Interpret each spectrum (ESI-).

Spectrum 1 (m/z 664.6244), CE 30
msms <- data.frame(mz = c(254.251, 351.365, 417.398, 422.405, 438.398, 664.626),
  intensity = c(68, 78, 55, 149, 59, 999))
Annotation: Best ion formula, uncertain: C42H82NO4-. RT 18.9 min.

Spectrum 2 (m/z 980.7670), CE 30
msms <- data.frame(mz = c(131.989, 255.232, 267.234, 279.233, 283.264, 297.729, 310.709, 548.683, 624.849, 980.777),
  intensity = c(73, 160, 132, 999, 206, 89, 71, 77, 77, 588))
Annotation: Best ion formula, uncertain: C57H107NO9P-. RT 18.9 min.
Assigned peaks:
980.777 precursor
283.264 C18H35O2-
279.233 C18H31O2-
255.232 C16H31O2-

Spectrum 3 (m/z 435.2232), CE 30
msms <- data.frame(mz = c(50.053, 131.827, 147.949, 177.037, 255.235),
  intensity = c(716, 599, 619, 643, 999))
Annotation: Best ion formula, uncertain: C20H35O10-. Another ion of the same compound would help confirm this. Much of the strong signal is not assigned to this ion. RT 18.9 min.

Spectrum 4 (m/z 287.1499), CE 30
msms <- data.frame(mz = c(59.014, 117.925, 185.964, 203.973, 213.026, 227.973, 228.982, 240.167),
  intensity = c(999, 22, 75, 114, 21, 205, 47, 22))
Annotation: Best ion formula, uncertain: C14H23O6-. The spectrum may be mixed. RT 18.9 min.
Assigned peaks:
59.014 C2H3O2-

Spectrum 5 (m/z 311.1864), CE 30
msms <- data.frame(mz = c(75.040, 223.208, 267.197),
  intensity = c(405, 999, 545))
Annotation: Best ion formula, uncertain: C17H27O5-. The spectrum may be mixed. RT 18.9 min.

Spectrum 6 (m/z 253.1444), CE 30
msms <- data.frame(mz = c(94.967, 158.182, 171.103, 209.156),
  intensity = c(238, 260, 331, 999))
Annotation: Ion C14H21O4-, likely [M-H]- of C14H22O4; structure open. The spectrum may be mixed. RT 18.9 min.

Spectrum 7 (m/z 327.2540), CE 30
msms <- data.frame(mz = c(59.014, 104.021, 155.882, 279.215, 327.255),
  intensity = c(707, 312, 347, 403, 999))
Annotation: Best ion formula, uncertain: C19H35O4-. The spectrum may be mixed. RT 18.9 min.

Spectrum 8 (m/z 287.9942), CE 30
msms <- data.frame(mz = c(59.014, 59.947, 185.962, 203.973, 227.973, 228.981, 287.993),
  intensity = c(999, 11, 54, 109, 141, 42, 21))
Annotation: Precursor loses C2H4O2 to 227.973. Tentative formulas, best first: C8H8N3O5P2-, score 0.39. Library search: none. RT 18.9 min.

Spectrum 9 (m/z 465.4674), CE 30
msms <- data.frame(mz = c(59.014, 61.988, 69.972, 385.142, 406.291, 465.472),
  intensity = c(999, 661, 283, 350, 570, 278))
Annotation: Best ion formula, uncertain: C31H61O2-. Much of the strong signal is not assigned to this ion. RT 18.9 min.

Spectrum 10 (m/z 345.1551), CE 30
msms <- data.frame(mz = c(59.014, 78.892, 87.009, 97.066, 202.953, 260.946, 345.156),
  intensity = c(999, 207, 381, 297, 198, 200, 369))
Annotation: Best ion formula, uncertain: C16H25O8-. RT 18.9 min.
Assigned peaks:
345.156 precursor
97.066 C6H9O-
87.009 C3H3O3-
59.014 C2H3O2-

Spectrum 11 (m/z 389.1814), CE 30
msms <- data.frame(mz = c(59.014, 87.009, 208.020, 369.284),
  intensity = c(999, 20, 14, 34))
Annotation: Best ion formula, uncertain: C18H29O9-. The spectrum may be mixed. RT 18.9 min.
Assigned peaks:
59.014 C2H3O2-

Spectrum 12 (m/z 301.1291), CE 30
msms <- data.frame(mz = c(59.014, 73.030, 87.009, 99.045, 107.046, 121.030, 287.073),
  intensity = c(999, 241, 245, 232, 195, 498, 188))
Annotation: Best ion formula, uncertain: C14H21O7-. The spectrum may be mixed. RT 18.9 min.
Assigned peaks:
121.030 C7H5O2- loss of C7H16O5
99.045 C5H7O2-
87.009 C3H3O3-
73.030 C3H5O2-
59.014 C2H3O2-

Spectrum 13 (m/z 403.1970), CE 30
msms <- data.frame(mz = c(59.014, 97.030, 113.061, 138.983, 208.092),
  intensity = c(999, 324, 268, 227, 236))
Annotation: Best ion formula, uncertain: C19H31O9-. The spectrum may be mixed. RT 18.9 min.
Assigned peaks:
113.061 C6H9O2-
97.030 C5H5O2-
59.014 C2H3O2-

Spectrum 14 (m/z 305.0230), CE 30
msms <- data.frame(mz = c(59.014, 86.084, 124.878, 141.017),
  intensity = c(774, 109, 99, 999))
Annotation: Reads as salt cluster ion (C8H12O8Na3-). A better scan would help confirm this. The spectrum may be mixed. RT 18.9 min.

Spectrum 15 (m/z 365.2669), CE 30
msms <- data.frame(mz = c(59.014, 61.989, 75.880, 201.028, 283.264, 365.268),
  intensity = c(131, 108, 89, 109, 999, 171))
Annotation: Tentative formulas, best first: C20H36F3O2-, score 0.11. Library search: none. RT 18.9 min.

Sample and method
Species: Caenorhabditis elegans
MS platform: Thermo Orbitrap ID-X Tribrid
This injection: method: negative mode lipidomics, C18; genotype: osm-8(dr170) ptr-23(dr180) double mutant; material: whole worms (day 1 adults); medium: NGM plates with OP50, 51 mM NaCl; time: day 1 adult; chromatography: Reversed phase; Thermo Accucore Vanquish C18+ UHPLC (100 x 2.1mm, 1.5um)
Dataset: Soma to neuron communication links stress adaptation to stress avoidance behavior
